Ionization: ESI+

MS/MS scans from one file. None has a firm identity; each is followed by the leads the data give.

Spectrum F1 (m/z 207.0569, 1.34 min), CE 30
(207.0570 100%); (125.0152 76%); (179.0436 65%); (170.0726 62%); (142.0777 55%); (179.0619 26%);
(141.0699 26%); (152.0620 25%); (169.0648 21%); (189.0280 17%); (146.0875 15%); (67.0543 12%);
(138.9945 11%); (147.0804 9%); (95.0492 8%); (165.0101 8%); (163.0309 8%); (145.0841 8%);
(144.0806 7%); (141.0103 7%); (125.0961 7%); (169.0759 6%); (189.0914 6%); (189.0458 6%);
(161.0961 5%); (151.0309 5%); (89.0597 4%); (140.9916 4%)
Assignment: Ion formula probably C12H12ClO+. Another ion of the same compound would help confirm this. Estimated probability 0.87.
Assigned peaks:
67.0543 C5H7+
95.0492 C6H7O+
125.0152 C7H6Cl+ loss of C5H6O
138.9945 C7H4ClO+ loss of C5H8
141.0103 C7H6ClO+ loss of C5H6
141.0699 C11H9+ loss of CH3ClO
142.0777 C11H10+•
147.0804 C10H11O+ loss of C2HCl
151.0309 C9H8Cl+ loss of C3H4O
163.0309 C10H8Cl+ loss of C2H4O
165.0101 C9H6ClO+ loss of C3H6
179.0619 C11H12Cl+ loss of CO
189.0458 C12H10Cl+ loss of H2O
207.0570 C12H12ClO+ precursor

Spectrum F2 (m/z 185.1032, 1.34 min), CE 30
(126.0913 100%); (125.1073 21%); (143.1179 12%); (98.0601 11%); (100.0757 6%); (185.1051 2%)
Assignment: Ion formula probably C7H13N4O2+.

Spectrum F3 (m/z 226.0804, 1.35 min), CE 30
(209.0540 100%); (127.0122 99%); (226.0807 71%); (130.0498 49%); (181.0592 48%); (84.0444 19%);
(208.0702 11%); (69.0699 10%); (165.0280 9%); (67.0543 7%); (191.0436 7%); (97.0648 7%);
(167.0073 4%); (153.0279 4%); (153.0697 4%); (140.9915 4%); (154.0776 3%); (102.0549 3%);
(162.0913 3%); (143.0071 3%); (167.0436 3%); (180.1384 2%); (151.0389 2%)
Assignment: Ion formula probably C12H15ClNO+. The selected precursor is its M+2 isotope peak.

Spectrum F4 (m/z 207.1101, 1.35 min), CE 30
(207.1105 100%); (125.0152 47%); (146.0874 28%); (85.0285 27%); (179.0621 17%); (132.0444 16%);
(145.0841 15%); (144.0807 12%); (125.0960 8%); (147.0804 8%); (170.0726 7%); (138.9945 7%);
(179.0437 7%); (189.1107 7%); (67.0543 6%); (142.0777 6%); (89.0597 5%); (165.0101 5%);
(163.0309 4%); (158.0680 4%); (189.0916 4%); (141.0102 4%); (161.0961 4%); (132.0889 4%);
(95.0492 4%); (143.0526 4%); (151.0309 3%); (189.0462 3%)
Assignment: The ion is C9H16N2NaO2+. Another ion of the same compound would help confirm this.

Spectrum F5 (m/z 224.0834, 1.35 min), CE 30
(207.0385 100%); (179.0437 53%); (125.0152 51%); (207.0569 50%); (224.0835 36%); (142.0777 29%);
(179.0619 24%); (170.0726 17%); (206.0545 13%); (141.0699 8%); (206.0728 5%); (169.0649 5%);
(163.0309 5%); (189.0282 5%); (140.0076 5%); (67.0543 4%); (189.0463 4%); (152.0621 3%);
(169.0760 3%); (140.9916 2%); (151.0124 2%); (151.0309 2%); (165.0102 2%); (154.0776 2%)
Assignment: Ion formula probably C12H15ClNO+. Likely class: Benzene and substituted derivatives. Estimated probability 0.89.
Assigned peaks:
67.0543 C5H7+
125.0152 C7H6Cl+ loss of C5H9NO
141.0699 C11H9+ loss of CH6ClNO
142.0777 C11H10+•
163.0309 C10H8Cl+ loss of C2H7NO
170.0726 C9H13ClN+ loss of C3H2O
179.0619 C11H12Cl+ loss of CH3NO
189.0463 C12H10Cl+ loss of H2O + NH3
206.0728 C12H13ClN+ loss of H2O
207.0569 C12H12ClO+ loss of NH3
224.0835 C12H15ClNO+ precursor

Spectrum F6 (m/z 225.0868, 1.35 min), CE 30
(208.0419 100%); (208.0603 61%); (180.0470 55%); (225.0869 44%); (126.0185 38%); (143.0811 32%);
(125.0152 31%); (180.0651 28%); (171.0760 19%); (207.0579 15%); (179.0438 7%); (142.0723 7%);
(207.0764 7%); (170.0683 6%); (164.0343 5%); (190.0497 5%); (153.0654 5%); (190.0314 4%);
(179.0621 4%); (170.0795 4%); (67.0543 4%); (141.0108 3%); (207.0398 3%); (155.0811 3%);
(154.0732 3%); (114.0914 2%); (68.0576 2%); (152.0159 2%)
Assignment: Ion formula probably C12H15ClNO+. The selected precursor is its M+1 isotope peak.

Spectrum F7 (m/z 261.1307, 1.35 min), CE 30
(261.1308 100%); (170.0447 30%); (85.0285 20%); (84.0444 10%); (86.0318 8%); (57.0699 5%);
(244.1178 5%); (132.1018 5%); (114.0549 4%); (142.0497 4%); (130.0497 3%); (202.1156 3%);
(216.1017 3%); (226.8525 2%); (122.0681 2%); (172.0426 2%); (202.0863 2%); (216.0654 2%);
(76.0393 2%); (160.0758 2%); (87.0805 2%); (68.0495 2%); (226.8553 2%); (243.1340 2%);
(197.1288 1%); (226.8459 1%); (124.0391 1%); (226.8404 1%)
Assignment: The ion is C10H22NaO6+. Another ion of the same compound would help confirm this.

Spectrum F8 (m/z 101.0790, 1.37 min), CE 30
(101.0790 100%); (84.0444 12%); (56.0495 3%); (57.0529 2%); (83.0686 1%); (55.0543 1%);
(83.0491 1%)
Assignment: The ion is C5H10NO+. The selected precursor is its M+1 isotope peak. Estimated probability 0.94.

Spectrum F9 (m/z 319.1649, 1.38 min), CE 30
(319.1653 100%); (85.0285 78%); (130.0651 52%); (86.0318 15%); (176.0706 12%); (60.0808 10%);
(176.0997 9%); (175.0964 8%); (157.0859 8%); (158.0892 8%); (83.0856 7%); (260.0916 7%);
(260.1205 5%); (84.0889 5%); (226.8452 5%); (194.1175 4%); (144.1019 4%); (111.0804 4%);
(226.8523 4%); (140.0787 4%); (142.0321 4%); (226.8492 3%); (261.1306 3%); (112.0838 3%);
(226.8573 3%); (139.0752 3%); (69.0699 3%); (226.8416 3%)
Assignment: Tentatively C[N+](C)(C)CC(CC(=O)[O-])OC(=O)Cc1c[nH]c2ccccc12 (C17H22N2O4, [M+H]+). Estimated probability 0.67.
Possible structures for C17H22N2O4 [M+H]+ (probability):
C[N+](C)(C)CC(CC(=O)[O-])OC(=O)Cc1c[nH]c2ccccc12 (67%)
something else (33%)
Assigned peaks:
60.0808 C3H10N+
83.0856 C6H11+
85.0285 C4H5O2+
111.0804 C7H11O+
130.0651 C9H8N+
144.1019 C7H14NO2+
157.0859 C8H13O3+
175.0964 C8H15O4+
176.0706 C10H10NO2+
194.1175 C11H16NO2+
260.0916 C14H14NO4+ loss of C3H9N
319.1653 C17H23N2O4+ precursor

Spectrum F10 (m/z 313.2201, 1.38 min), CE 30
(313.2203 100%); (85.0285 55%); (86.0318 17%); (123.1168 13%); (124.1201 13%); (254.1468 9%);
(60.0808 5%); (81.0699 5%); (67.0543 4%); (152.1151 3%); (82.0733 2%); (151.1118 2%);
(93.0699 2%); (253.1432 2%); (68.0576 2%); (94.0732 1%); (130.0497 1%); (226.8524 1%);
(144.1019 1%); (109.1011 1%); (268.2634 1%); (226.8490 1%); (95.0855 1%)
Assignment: The ion is C17H30NO4+. The selected precursor is its M+1 isotope peak. Estimated probability 0.97.

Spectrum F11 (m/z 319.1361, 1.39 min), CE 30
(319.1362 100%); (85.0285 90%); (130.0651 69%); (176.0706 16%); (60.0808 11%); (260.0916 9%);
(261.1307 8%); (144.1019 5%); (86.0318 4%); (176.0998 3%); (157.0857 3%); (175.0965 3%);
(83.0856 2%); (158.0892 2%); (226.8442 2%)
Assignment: Small ions: 144.1019 C7H14NO2+, 130.0651 C9H8N+, 85.0285 C4H5O2+, 60.0808 C3H10N+.

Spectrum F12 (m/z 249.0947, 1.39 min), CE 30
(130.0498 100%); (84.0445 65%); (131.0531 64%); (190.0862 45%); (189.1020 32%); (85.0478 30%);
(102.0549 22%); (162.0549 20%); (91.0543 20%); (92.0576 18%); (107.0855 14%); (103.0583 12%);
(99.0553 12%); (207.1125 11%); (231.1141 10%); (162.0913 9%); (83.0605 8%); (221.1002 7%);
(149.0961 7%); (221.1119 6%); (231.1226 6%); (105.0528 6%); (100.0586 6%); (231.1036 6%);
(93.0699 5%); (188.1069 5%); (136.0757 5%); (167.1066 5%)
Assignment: Tentatively N-Phenylacetylglutamic acid, O=C(O)CCC(NC(=O)Cc1ccccc1)C(=O)O or a related isomer (C13H15NO5, [M+H-H2O]+). The selected precursor is its M+1 isotope peak. Estimated probability 0.55.

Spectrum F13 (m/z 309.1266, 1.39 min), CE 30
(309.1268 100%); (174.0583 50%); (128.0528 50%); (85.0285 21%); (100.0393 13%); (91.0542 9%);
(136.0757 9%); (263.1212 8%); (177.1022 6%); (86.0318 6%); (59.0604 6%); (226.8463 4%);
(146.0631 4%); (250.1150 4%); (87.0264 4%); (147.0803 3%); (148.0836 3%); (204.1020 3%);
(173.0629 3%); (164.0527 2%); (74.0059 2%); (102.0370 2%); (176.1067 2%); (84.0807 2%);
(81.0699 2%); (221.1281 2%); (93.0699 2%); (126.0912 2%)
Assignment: Likely benzylpenilloic acid, CC1(C)SC(CNC(=O)Cc2ccccc2)NC1C(=O)O (C15H20N2O3S, [M+H]+). Estimated probability 0.75.
Possible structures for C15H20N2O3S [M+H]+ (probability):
benzylpenilloic acid, CC1(C)SC(CNC(=O)Cc2ccccc2)NC1C(=O)O (75%)
something else (25%)
Assigned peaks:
59.0604 C2H7N2+
74.0059 C2H4NS+
85.0285 C4H5O2+
87.0264 C4H7S+
91.0542 C7H7+ benzyl/tropylium
100.0393 C4H6NO2+
128.0528 C6H10NS+
136.0757 C8H10NO+ (*NC(=O)Cc1ccccc1)
146.0631 C6H12NOS+
147.0803 C10H11O+
164.0527 C9H10NS+
173.0629 C8H13O2S+
174.0583 C7H12NO2S+ (*CC1NC(C(=O)O)C(C)(C)S1)
177.1022 C10H13N2O+
204.1020 C12H14NO2+
263.1212 C14H19N2OS+ loss of CH2O2
309.1268 C15H21N2O3S+ precursor

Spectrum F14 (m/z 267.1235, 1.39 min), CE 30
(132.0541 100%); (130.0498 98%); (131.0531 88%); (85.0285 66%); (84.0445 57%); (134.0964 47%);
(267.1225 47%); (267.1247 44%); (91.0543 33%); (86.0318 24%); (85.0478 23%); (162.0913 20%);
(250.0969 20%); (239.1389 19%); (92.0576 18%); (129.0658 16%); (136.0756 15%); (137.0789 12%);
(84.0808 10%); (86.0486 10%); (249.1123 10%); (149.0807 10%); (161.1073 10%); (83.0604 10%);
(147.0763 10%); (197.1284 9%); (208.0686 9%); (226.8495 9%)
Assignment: Neutral losses: NH3 to 250.0969. Small ions: 161.1073 C10H13N2+, 149.0807 C6H13O4+, 147.0763 C5H11N2O3+, 136.0756 C8H10NO+, 134.0964 C9H12N+, 130.0498 C5H8NO3+, 129.0658 C5H9N2O2+, 91.0543 C7H7+, 85.0285 C4H5O2+, 84.0808 C5H10N+, 84.0445 C4H6NO+, 83.0604 C4H7N2+.

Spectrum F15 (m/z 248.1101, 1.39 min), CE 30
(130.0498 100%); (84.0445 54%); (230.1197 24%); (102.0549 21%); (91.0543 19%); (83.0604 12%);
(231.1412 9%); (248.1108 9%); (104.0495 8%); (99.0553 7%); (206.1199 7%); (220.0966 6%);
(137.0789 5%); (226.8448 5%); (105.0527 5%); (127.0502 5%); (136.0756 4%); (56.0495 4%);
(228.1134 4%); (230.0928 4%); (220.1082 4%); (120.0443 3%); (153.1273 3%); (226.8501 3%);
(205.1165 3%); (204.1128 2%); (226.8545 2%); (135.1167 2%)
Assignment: Candidate ion formulas, none certain: C8H19NNaO6+ (49% of fragment height). Small ions: 104.0495 C7H6N+, 99.0553 C4H7N2O+, 91.0543 C7H7+, 84.0445 C4H6NO+, 83.0604 C4H7N2+.
